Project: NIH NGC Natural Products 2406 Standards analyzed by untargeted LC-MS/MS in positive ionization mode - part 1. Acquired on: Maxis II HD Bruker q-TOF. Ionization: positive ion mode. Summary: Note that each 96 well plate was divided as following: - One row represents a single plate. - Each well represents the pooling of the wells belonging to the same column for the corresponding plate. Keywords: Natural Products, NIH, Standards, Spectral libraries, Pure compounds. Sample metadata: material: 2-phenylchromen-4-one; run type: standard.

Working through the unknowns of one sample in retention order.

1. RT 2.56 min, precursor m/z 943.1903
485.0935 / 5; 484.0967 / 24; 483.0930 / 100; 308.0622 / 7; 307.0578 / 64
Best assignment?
C44H40NaO22+; most likely C22H20O11 as [2M+Na]+. No structure assigned. This ion alone may not settle the call.

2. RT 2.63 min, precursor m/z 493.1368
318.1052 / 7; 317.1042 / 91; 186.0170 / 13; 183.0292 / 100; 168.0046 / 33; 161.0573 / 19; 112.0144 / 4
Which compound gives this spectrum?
Tentative composition C23H25O12+. Class: Flavonoids.
Assigned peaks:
- 317.1042: C17H17O6+ loss of C6H8O6
- 183.0292: C8H7O5+

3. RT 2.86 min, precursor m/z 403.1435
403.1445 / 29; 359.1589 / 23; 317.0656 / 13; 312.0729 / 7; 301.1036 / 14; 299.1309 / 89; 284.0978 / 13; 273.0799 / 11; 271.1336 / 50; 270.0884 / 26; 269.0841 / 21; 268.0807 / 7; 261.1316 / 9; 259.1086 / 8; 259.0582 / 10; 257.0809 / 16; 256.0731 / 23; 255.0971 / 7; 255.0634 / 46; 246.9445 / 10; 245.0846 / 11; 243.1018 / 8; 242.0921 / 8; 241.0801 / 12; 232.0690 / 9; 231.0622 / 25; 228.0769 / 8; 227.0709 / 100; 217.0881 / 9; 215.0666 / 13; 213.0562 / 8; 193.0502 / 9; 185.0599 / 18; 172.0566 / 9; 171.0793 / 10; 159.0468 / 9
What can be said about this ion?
C22H19N4O4+; most likely C22H18N4O4 as [M+H]+. No structure assigned. This scan alone may not settle the call.
Assigned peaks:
- 403.1445: C22H19N4O4+ precursor
- 317.0656: C17H9N4O3+ loss of C5H10O
- 273.0799: C16H9N4O+ loss of C6H10O3
- 259.1086: C14H15N2O3+ loss of C8H4N2O
- 255.0634: C15H11O4+ loss of C7H8N4
- 245.0846: C15H9N4+ loss of C7H10O4
- 243.1018: C15H15O3+ loss of C7H4N4O
- 242.0921: C13H12N3O2+ loss of C9H7NO2
- 232.0690: C11H10N3O3+ loss of C11H9NO
- 227.0709: C14H11O3+ loss of C8H8N4O
- 213.0562: C13H9O3+ loss of C9H10N4O
- 185.0599: C12H9O2+
Possible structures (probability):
- Tryptoquivaline F, CC1NC2N(C1=O)c1ccccc1C21CC(n2cnc3ccccc3c2=O)C(=O)O1 as [M+H]+: 0.15
- chaetominine, CC1C(=O)N2c3ccccc3C3(O)CC(n4cnc5ccccc5c4=O)C(=O)N1C23 as [M+H]+: 0.14
- Fumigatoside F, CC1NC2N(C1=O)c1ccccc1C2(O)CC(C(=O)O)n1cnc2ccccc2c1=O as [M+H-H2O]+: 0.08
- none of these: 0.63

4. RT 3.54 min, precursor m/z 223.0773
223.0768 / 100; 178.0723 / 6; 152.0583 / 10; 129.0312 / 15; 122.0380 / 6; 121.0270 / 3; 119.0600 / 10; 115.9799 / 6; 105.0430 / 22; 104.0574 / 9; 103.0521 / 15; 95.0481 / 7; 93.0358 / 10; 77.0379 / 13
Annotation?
Tentative composition C15H11O2+.

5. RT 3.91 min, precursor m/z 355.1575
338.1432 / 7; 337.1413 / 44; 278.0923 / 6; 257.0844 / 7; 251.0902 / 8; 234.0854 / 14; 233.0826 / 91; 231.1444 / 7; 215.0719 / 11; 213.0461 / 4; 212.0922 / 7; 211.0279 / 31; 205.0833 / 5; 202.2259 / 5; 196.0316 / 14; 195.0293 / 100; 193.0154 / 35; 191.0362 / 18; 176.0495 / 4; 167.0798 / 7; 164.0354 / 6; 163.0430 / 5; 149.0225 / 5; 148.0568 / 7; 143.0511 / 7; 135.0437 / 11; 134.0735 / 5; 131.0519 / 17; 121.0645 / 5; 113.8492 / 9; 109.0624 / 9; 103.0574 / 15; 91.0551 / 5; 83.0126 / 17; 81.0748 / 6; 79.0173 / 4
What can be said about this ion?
Tentative composition C21H23O5+.
Assigned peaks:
- 337.1413: C21H21O4+ loss of H2O
- 251.0902: C13H15O5+ loss of C8H8
- 233.0826: C13H13O4+ loss of C8H10O
- 215.0719: C13H11O3+ loss of C8H12O2
- 195.0293: C9H7O5+ loss of C12H16
- 193.0154: C9H5O5+ loss of C12H18
- 191.0362: C10H7O4+ loss of C11H16O
- 149.0225: C8H5O3+
- 135.0437: C8H7O2+
- 121.0645: C8H9O+
- 91.0551: C7H7+
- 83.0126: C4H3O2+
- 79.0173: C5H3O+

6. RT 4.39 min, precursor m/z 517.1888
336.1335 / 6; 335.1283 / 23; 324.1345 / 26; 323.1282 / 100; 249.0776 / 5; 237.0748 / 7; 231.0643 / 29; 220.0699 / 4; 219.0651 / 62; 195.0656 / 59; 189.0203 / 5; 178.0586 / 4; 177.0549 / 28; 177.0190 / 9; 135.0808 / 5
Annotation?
Likely Rottlerin, CC(=O)c1c(O)c(C)c(O)c(Cc2c(O)c3c(c(C(=O)C=Cc4ccccc4)c2O)OC(C)(C)C=C3)c1O or a close isomer (C30H28O8, [M+H]+).
Assigned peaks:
- 335.1283: C21H19O4+ loss of C9H10O4
- 323.1282: C20H19O4+ loss of C10H10O4
- 249.0776: C13H13O5+
- 237.0748: C12H13O5+
- 231.0643: C13H11O4+
- 219.0651: C12H11O4+
- 195.0656: C10H11O4+
- 177.0549: C10H9O3+
- 177.0190: C9H5O4+
- 135.0808: C9H11O+
Possible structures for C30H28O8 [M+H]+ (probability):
- Rottlerin, CC(=O)c1c(O)c(C)c(O)c(Cc2c(O)c3c(c(C(=O)C=Cc4ccccc4)c2O)OC(C)(C)C=C3)c1O: 0.47
- CC(=O)c1c(O)c(C)c(O)c(Cc2c(O)c3c(c4c2OC(c2ccccc2)CC4=O)OC(C)(C)C=C3)c1O: 0.06
- CC(=O)c1c(O)c(C)c(O)c(Cc2c3c(c(O)c4c2OC(c2ccccc2)CC4=O)C=CC(C)(C)O3)c1O: 0.04
- none of these: 0.43

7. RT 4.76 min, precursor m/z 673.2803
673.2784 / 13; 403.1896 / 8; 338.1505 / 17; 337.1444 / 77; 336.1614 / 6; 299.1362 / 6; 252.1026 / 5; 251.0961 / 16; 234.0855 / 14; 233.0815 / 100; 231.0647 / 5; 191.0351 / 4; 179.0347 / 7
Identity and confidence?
Tentative composition C42H41O8+.
Assigned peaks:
- 673.2784: C42H41O8+ precursor
- 403.1896: C26H27O4+
- 337.1444: C21H21O4+
- 233.0815: C13H13O4+
- 231.0647: C13H11O4+
- 191.0351: C10H7O4+
- 179.0347: C9H7O4+
